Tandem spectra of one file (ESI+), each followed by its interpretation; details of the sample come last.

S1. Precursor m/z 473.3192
+++ (over 40%) | 361.1911 / 473.3205 [C29H46O3P+ precursor] / 305.1321 [C17H22O3P+] / 417.2557 [C25H38O3P+ (C4H8 lost)] / 249.0681 [C13H14O3P+]
++ (10 to 40%) | 362.1974 / 418.2542 / 306.1380 / 173.0409
+ (up to 10%) | 471.3314
Annotation: Likely formula C29H45O3P ([M+H]+, ion C29H46O3P+). Confidence 0.91. tR 8.2 min.
Possible structures for C29H45O3P [M+H]+ (probability): CC(C)(C)c1ccc(OP(C)(=O)Oc2ccc(C(C)(C)C)cc2C(C)(C)C)c(C(C)(C)C)c1, p=0.25; bis(2,4-ditert-butylphenyl) methyl phosphite, COP(Oc1ccc(C(C)(C)C)cc1C(C)(C)C)Oc1ccc(C(C)(C)C)cc1C(C)(C)C, p=0.14; Cc1cc(C(C)(C)C)c(OP(O)Oc2ccc(C(C)(C)C)cc2C(C)(C)C)c(C(C)(C)C)c1, p=0.11; not listed, p=0.50

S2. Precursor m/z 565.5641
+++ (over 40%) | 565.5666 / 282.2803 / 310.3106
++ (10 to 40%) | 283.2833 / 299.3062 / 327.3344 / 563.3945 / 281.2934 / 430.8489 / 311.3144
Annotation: Composition C36H73N2O2+; not identified further. A better scan would help confirm this. tR 8.7 min.

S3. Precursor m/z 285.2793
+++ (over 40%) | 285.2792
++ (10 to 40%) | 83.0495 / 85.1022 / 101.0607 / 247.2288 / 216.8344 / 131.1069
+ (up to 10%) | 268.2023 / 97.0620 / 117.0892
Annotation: Ion formula probably C18H37O2+. tR 8.0 min.

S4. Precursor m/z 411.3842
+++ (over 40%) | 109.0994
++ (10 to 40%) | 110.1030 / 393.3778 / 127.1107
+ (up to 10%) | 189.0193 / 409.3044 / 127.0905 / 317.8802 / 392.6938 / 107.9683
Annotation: Composition C26H51O3+; not identified further. A better scan would help confirm this. Much of the strong signal is not assigned to this ion. tR 8.2 min.

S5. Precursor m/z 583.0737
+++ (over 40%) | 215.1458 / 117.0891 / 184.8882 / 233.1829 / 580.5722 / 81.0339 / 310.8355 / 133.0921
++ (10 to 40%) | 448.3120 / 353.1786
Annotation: Likely inorganic or metal-containing ion. A better scan would help confirm this. Confidence 0.78. tR 8.8 min.

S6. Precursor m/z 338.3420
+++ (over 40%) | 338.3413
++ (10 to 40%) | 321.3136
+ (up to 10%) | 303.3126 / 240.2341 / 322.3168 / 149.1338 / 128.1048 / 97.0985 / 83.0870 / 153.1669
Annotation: Composition C22H44NO+; not identified further. tR 8.3 min.

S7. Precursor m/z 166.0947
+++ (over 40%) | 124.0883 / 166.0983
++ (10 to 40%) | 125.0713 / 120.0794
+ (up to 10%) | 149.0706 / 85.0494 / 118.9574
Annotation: Ranked ion formulas (unconfirmed): C6H13N3NaO+ 0.30. tR 7.9 min.

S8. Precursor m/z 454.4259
+++ (over 40%) | 436.4167 [C28H54NO2+ (H2O lost)] / 454.4261 [C28H56NO3+ precursor]
++ (10 to 40%) | 184.1339 [C10H18NO2+] / 437.4205 / 270.3152 [C18H40N+] / 138.1284 [C9H16N+] / 166.1229 [C10H16NO+]
+ (up to 10%) | 271.3189 / 408.4190 [C27H54NO+ (CH2O2 lost)] / 452.3815
Annotation: Tentatively 10-(octadecylamino)-10-oxodecanoic acid, CCCCCCCCCCCCCCCCCCNC(=O)CCCCCCCCC(=O)O or a related isomer (C28H55NO3, [M+H]+). Confidence 0.66. tR 8.2 min.
Possible structures for C28H55NO3 [M+H]+ (probability): 10-(octadecylamino)-10-oxodecanoic acid, CCCCCCCCCCCCCCCCCCNC(=O)CCCCCCCCC(=O)O, p=0.66; not listed, p=0.34

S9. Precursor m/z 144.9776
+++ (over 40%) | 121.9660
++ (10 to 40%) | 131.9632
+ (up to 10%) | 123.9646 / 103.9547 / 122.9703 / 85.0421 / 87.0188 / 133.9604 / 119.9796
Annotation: Likely inorganic or metal-containing ion. Confidence 0.80. tR 8.9 min.

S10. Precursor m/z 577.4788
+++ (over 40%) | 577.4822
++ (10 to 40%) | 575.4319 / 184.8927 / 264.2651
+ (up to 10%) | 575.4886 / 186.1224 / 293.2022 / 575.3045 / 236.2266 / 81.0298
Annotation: Ion formula probably C36H65O5+. A better scan would help confirm this. tR 8.9 min.

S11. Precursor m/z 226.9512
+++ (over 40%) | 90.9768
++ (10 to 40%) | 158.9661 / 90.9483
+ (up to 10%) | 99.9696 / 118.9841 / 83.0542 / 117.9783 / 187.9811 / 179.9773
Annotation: Likely salt cluster ion: C3HO4F3Na3+. A better scan would help confirm this. Confidence 0.95. tR 9.2 min.

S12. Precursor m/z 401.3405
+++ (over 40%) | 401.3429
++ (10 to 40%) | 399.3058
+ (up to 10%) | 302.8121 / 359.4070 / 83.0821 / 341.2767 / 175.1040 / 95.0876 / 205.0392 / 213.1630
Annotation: Ion formula probably C27H45O2+. A better scan would help confirm this. tR 8.0 min.

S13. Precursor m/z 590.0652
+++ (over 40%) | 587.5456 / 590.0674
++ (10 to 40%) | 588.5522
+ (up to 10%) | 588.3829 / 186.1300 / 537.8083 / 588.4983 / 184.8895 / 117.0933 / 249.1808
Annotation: Likely inorganic or metal-containing ion. Confidence 0.80. tR 8.7 min.

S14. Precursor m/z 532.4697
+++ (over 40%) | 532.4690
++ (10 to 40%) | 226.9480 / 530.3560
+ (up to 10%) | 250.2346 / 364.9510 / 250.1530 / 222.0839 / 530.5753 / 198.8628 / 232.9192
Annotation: Composition C32H63NNaO3+; not identified further. Another ion of the same compound would help confirm this. tR 9.2 min.

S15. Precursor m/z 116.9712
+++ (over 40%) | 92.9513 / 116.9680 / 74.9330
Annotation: Likely inorganic or metal-containing ion. A better scan would help confirm this. Confidence 0.73. tR 8.2 min.

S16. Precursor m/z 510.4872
+++ (over 40%) | 264.2681 [C18H34N+] / 492.4763 [C32H62NO2+ (H2O lost)] / 236.2360
++ (10 to 40%) | 493.4816 / 265.2701 / 237.2438 / 474.4653 [C32H60NO+ (2 H2O lost)] / 253.2637
+ (up to 10%) | 90.9776 / 254.2530
Annotation: Likely formula C32H63NO3 ([M+H]+, ion C32H64NO3+). A better scan would help confirm this. Confidence 0.84. tR 9.2 min.

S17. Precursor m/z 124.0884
+++ (over 40%) | 124.0868 [C6H10N3+ precursor]
+ (up to 10%) | 83.0594 [C4H7N2+ (C2H3N lost)] / 107.0600 [C6H7N2+ (NH3 lost)] / 108.0693
Annotation: Ion formula probably C6H10N3+. Confidence 0.73. tR 9.0 min.

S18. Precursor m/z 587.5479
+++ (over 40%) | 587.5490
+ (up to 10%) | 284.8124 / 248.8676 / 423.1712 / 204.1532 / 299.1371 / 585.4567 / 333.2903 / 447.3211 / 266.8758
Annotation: Ion formula probably C36H72N2NaO2+. Another ion of the same compound would help confirm this. tR 8.7 min.

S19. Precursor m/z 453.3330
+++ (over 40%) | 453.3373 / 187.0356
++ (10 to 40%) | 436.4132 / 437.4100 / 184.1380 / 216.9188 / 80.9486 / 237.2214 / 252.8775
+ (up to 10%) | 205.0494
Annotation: Ion formula probably C28H46NaO3+. A better scan would help confirm this. tR 9.0 min.

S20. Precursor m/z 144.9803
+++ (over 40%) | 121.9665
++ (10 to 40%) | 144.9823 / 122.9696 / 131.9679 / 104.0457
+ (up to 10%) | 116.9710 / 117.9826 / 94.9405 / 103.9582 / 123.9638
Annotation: Likely inorganic or metal-containing ion. Confidence 0.80. tR 8.4 min.

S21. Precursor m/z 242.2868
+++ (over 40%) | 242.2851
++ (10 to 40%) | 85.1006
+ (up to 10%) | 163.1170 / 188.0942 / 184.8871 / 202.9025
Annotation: Ion formula probably C16H36N+. tR 8.5 min.

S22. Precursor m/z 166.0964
+++ (over 40%) | 166.0982 [C8H12N3O+ precursor] / 124.0869 [C6H10N3+ (C2H2O lost)]
++ (10 to 40%) | 125.0851
+ (up to 10%) | 121.9722 / 120.0767 / 107.0600 [C6H7N2+ (C2H5NO lost)] / 84.0449 [C4H6NO+ (C4H6N2 lost)] / 125.1091
Annotation: Likely formula C8H11N3O ([M+H]+, ion C8H12N3O+). Confidence 0.83. tR 8.4 min.

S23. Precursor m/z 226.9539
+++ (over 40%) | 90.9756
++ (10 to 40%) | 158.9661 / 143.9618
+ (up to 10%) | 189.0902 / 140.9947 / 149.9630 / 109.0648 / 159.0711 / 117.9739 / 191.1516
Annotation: Likely salt cluster ion: C3HO4F3Na3+. Confidence 0.97. tR 8.8 min.

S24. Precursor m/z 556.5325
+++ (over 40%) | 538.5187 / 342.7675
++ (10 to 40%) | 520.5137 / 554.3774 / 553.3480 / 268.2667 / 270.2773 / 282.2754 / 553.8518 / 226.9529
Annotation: Losses from the precursor: 2 H2O to 520.5137. tR 9.2 min.

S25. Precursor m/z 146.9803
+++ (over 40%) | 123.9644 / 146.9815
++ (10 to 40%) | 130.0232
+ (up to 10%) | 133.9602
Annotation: Likely inorganic or metal-containing ion. Confidence 0.80. tR 8.3 min.

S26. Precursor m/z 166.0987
+++ (over 40%) | 166.0973 [C8H12N3O+ precursor] / 124.0880 [C6H10N3+ (C2H2O lost)]
+ (up to 10%) | 120.9811 / 109.0385 / 109.0789 / 125.0728 [C6H9N2O+ (C2H3N lost)] / 120.0770 / 120.1351 / 105.0713
Annotation: Likely formula C8H11N3O ([M+H]+, ion C8H12N3O+). Confidence 0.83. tR 8.5 min.

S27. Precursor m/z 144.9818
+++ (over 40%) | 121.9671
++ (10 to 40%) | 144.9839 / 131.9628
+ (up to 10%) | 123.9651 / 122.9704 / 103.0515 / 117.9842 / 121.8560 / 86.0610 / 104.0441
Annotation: Likely inorganic or metal-containing ion. Confidence 0.80. tR 8.9 min.

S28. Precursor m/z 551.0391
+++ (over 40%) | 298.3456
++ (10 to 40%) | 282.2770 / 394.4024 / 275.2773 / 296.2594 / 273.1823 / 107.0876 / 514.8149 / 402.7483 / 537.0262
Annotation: Fragments with one fitting formula: 107.0876 C8H11+. tR 8.5 min.

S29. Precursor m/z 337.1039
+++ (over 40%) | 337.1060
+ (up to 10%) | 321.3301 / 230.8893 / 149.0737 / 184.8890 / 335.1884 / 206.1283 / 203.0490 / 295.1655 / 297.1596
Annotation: Ion formula probably C18H18NaO5+. A better scan would help confirm this. tR 9.0 min.

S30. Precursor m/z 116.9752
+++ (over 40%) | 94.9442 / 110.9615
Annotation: Likely inorganic or metal-containing ion. A better scan would help confirm this. Confidence 0.72. tR 8.1 min.

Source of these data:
Organism or sample type: Homo sapiens
MS platform: impact
Clinical group: healthy
Material: feces
Method: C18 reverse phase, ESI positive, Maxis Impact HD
Time: day 0
Extract: ethanol-water (9:1)
Study: Malawi Legume Study
Tags: Stool, metabolomics
MassIVE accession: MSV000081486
